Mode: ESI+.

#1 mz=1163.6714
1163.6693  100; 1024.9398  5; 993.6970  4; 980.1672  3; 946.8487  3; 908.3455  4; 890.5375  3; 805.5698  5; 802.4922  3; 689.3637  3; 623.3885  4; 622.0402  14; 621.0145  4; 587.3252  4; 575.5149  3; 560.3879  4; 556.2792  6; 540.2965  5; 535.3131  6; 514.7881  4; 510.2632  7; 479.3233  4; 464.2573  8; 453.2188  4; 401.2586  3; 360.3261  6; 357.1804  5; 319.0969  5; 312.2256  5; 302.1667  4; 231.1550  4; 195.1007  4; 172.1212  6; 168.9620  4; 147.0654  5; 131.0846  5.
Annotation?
Tentative composition C60H100NaO20+. Another ion of the same compound would help confirm this. Eluted at 8.4 min.

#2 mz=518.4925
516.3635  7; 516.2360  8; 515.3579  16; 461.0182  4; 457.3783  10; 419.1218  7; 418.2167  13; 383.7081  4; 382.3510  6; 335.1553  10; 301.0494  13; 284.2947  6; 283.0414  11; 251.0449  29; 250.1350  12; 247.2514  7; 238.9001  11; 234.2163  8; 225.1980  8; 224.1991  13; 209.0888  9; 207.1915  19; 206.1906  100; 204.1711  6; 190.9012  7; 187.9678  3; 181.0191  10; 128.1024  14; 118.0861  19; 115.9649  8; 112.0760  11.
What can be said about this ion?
Tentatively the lipid Cer 34:2;O2 (C34H65NO3, [M+H-H2O]+). Eluted at 9.7 min.

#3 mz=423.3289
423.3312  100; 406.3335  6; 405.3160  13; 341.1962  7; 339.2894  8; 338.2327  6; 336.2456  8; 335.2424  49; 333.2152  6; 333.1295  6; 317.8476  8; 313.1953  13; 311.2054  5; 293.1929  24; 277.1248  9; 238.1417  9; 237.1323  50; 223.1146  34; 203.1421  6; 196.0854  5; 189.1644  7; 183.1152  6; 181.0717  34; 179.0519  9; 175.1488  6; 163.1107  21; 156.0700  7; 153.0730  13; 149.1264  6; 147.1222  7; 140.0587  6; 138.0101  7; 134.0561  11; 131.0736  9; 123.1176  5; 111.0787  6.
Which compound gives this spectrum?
Mass differences fit H2O to 405.3160. Fragments with one fitting formula: 123.1176 C9H15+. Eluted at 9.2 min.

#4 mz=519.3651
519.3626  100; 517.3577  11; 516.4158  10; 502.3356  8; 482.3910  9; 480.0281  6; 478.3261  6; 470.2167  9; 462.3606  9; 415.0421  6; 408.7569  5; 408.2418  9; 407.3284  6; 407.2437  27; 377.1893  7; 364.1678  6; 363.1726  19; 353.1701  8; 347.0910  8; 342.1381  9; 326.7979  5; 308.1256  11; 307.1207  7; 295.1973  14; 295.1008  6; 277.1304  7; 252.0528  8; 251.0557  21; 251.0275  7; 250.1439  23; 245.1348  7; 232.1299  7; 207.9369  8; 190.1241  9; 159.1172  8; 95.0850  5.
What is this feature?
Mass differences fit NH3 to 502.3356. Fragments with one fitting formula: 159.1172 C12H15+, 95.0850 C7H11+. Eluted at 9.0 min.

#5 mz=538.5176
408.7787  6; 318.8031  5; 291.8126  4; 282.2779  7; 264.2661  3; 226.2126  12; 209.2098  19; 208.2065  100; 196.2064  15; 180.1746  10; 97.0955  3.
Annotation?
Tentatively the lipid Cer 34:1;O2 (C34H67NO3, [M+H]+). A better scan would help confirm this. Eluted at 10.0 min.
Fragment ions: 180.1746 = C12H22N+; 196.2064 = C13H26N+; 208.2065 = C14H26N+; 282.2779 = C18H36NO+

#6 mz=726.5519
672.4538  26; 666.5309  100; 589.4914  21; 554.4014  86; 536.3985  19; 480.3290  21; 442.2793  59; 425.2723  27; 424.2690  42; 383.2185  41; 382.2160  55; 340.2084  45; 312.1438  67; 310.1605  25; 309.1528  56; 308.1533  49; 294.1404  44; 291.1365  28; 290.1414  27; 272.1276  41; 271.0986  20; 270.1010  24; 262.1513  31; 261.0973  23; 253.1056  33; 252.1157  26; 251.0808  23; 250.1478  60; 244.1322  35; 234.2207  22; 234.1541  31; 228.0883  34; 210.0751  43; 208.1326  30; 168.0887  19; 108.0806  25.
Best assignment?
Tentative composition C41H76NO9+. A better scan would help confirm this. Eluted at 9.4 min.
Fragment ions: 108.0806 = C7H10N+; 208.1326 = C12H18NO2+; 210.0751 = C10H12NO4+; 234.2207 = C16H28N+; 244.1322 = C15H18NO2+; 253.1056 = C13H17O5+; 261.0973 = C11H17O7+; 272.1276 = C16H18NO3+; 291.1365 = C20H19O2+; 309.1528 = C13H25O8+; 310.1605 = C23H20N+; 312.1438 = C15H22NO6+; 383.2185 = C24H31O4+; 424.2690 = C23H38NO6+; 425.2723 = C20H41O9+; 442.2793 = C23H40NO7+; 480.3290 = C27H46NO6+; 554.4014 = C31H56NO7+; 666.5309 = C39H72NO7+ (loss of C2H4O2)

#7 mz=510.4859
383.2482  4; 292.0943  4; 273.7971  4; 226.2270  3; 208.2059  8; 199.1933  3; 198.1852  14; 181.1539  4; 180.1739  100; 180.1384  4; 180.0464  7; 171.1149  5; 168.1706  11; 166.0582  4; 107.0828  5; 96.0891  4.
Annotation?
Ranked ion formulas (unconfirmed): C32H64NO3+, score 0.54. Top candidate: [M+H]+ of C32H63NO3. If C32H64NO3+: peaks explained: 208.2059 C14H26N+, 198.1852 C12H24NO+, 180.1739 C12H22N+, 180.1384 C11H18NO+. Eluted at 9.4 min.

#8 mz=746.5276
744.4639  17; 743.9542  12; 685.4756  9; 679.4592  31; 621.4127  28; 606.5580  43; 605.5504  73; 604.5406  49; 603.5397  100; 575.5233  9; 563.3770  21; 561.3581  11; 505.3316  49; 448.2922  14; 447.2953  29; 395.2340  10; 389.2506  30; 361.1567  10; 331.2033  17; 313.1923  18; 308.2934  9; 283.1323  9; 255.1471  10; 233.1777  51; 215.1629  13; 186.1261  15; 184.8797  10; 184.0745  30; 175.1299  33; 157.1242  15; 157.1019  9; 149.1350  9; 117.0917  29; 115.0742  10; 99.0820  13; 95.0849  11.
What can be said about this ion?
Fragments with one fitting formula: 157.1019 C12H13+, 117.0917 C6H13O2+. Eluted at 8.6 min.

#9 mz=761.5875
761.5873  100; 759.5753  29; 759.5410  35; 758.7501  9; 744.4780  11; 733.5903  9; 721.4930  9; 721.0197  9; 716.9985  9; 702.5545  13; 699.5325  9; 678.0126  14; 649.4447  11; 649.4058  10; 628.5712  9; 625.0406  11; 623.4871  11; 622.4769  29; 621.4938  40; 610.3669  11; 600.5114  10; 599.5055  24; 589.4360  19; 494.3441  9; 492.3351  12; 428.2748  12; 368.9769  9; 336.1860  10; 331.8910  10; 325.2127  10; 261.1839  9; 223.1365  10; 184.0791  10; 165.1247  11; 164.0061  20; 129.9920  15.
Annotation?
Mass differences fit CO to 733.5903. Eluted at 11.3 min.

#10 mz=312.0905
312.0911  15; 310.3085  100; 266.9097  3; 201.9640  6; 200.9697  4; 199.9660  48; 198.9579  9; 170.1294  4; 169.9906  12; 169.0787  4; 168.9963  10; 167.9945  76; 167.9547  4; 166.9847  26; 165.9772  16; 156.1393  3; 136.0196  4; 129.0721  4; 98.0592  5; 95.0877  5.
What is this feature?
Likely formula C15H21NS3 ([M+H]+, ion C15H22NS3+). Class: Benzothiazoles. Eluted at 8.2 min.
Fragment ions: 165.9772 = C7H4NS2+; 167.9945 = C7H6NS2+; 199.9660 = C7H6NS3+; 312.0911 = C15H22NS3+ precursor
Chance of each structure for C15H21NS3 [M+H]+: 2-(octyldisulfanyl)-1,3-benzothiazole, CCCCCCCCSSc1nc2ccccc2s1, p=44%; 2-(2-ethylhexyldisulfanyl)-1,3-benzothiazole, CCCCC(CC)CSSc1nc2ccccc2s1, p=7%; not listed, p=49%

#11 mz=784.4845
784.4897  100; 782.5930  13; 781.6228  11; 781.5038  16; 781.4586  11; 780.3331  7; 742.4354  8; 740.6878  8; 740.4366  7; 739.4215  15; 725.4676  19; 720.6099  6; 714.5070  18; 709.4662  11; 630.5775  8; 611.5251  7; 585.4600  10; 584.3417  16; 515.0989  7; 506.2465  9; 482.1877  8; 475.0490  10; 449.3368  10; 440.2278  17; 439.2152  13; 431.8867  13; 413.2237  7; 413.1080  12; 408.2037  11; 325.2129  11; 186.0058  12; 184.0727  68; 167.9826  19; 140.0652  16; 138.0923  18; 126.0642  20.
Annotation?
Mass differences fit C3H6 to 742.4354. Fragments with one fitting formula: 138.0923 C8H12NO+. Eluted at 10.9 min.

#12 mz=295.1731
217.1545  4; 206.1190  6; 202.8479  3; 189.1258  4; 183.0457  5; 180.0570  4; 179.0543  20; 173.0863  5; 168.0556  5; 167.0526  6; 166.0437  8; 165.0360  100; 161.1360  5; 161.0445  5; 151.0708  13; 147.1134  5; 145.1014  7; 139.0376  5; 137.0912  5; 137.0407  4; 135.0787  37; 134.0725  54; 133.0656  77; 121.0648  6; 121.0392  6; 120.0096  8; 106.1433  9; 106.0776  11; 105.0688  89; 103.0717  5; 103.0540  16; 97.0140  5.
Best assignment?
Ranked ion formulas (unconfirmed): C17H27O2S+, score 0.10. Fragments with one fitting formula: 145.1014 C11H13+, 103.0540 C8H7+. Eluted at 8.4 min.

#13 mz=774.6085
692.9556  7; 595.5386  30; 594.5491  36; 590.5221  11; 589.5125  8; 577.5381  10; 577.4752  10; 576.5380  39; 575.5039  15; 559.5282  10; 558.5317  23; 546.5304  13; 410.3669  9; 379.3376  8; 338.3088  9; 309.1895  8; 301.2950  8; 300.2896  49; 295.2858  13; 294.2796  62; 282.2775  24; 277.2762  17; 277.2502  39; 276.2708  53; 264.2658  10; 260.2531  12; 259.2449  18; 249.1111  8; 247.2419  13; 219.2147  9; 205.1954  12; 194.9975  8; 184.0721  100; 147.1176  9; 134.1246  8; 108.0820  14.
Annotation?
Mass differences fit C6H12O6 to 594.5491. Fragments with one fitting formula: 147.1176 C11H15+. Eluted at 8.6 min.

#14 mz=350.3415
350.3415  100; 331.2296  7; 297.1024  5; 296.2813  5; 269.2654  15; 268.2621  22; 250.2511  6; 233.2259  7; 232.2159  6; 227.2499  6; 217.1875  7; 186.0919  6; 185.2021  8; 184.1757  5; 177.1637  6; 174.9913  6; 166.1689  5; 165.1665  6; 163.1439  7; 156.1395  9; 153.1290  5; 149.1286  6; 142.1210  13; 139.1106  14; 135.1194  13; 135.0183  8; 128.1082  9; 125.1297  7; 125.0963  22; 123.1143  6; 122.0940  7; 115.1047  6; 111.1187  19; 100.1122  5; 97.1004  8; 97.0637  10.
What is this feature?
Fragments with one fitting formula: 100.1122 C6H14N+, 97.1004 C7H13+. Eluted at 8.2 min.

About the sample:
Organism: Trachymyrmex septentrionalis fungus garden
Mass spectrometer: maXis
Sample: method: C18 UHPLC, maXis Q-TOF ESI; material: fungus garden; extract: DCM:MeOH 2:1
Data set: 20180213 NSF FGA metadata MassIVE
Tags: Fungus-growing Ants, Trachymyrmex septentrionalis
